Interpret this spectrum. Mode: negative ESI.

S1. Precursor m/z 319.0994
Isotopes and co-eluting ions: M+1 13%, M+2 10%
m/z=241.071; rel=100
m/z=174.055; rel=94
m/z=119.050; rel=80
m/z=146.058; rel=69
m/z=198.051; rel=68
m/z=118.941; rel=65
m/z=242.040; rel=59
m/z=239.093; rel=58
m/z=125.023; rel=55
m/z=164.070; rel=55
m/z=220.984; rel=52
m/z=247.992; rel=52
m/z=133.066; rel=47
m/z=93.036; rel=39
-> Formula: undetermined. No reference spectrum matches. Elutes at 2.1 min. Energy setting: 15.

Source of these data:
MS platform: Waters SYNAPT G2-S
